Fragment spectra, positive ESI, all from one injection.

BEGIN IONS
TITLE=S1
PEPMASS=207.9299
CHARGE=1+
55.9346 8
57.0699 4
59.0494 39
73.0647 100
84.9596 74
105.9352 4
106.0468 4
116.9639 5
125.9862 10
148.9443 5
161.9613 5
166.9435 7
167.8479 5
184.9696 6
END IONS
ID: No confident match or formula. Retention time: 141 s.

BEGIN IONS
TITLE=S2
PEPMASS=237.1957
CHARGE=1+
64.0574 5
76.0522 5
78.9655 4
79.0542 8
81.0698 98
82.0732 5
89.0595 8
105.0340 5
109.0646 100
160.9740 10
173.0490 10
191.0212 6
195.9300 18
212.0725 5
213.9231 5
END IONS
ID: C14H25N2O+; most likely C14H24N2O as [M+H]+. No structure assigned. Retention time: 145 s.
Fragment ions: 79.0542 C6H7+; 81.0698 C6H9+; 105.0340 C7H5O+; 109.0646 C7H9O+

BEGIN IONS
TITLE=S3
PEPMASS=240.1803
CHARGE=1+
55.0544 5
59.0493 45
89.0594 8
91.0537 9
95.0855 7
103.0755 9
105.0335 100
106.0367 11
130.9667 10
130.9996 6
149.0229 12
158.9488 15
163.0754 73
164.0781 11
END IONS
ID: Ion formula C10H26NO5+; adduct and structure open. Retention time: 149 s.

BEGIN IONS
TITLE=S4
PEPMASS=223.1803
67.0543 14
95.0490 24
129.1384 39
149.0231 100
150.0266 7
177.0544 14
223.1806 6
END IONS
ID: Ion formula C13H23N2O+; adduct and structure open. This scan alone may not settle the call. Much of the strong signal is not assigned to this ion. Retention time: 163 s.

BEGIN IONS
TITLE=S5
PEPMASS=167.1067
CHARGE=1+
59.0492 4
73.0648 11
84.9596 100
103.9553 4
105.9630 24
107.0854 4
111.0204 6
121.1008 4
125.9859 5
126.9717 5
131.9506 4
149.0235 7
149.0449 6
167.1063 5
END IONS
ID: C10H15O2+; most likely C10H14O2 as [M+H]+. No structure assigned. Much of the strong signal is not assigned to this ion. Retention time: 182 s.

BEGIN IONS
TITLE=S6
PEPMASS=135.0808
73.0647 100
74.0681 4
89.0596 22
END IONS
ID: Ion formula C9H11O+; adduct and structure open. Retention time: 193 s.

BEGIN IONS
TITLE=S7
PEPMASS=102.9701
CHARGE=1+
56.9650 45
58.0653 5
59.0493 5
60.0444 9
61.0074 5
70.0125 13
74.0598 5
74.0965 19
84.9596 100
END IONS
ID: Losses from the precursor: H2O to 84.9596, CH2O2 to 56.9650. Retention time: 224 s.

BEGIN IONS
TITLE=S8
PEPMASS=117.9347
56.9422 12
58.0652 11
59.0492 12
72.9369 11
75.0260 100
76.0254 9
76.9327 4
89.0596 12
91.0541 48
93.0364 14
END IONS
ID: No confident match or formula. Retention time: 245 s.

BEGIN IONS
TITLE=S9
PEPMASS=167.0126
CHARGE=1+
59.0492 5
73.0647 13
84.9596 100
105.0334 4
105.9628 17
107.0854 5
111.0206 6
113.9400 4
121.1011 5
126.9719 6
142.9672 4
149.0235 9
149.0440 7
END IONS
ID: Not annotated. Retention time: 245 s.

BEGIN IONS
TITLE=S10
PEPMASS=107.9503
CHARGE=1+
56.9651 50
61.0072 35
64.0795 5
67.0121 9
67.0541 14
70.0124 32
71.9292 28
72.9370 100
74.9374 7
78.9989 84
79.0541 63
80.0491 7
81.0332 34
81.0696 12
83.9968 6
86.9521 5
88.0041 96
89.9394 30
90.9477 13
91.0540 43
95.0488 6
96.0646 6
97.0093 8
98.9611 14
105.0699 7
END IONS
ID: Probably not a sample metabolite as such: iron adduct ion, FeH4O3+. Retention time: 258 s.

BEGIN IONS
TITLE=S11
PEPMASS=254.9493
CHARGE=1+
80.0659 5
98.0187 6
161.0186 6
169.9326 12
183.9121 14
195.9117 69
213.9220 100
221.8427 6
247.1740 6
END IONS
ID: Likely inorganic or metal-containing ion. Retention time: 267 s.

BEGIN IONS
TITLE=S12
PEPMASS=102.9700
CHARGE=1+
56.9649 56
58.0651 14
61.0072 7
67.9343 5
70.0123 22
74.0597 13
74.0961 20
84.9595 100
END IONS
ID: Losses from the precursor: H2O to 84.9595, CH2O2 to 56.9649. Retention time: 277 s.

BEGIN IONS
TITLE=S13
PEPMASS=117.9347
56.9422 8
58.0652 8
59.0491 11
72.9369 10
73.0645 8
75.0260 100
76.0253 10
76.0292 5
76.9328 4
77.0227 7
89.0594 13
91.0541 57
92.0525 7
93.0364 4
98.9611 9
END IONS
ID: Unassigned. Retention time: 281 s.

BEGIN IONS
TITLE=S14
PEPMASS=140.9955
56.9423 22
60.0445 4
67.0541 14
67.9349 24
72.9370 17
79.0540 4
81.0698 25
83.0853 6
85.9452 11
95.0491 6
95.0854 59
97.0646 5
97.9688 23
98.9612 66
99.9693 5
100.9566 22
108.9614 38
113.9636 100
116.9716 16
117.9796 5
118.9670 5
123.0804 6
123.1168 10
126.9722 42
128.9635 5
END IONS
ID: Likely inorganic or metal-containing ion. Retention time: 284 s.

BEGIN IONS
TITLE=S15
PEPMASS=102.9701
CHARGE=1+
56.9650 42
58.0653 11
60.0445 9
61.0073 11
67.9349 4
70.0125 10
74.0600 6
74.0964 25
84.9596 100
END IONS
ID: Losses from the precursor: H2O to 84.9596, CH2O2 to 56.9650. Retention time: 316 s.

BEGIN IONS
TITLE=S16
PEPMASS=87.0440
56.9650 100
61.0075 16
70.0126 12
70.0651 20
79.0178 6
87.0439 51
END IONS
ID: Unknown. Retention time: 361 s.

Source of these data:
Organisms in the study include: Aspergillaceae sp., Meruliaceae sp.
Mass spectrometer: Q Exactive Plus
Method: reverse phase LC-MS/MS, Q Exactive Plus
Material: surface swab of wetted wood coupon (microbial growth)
Extract: ethanol swab extract
Title: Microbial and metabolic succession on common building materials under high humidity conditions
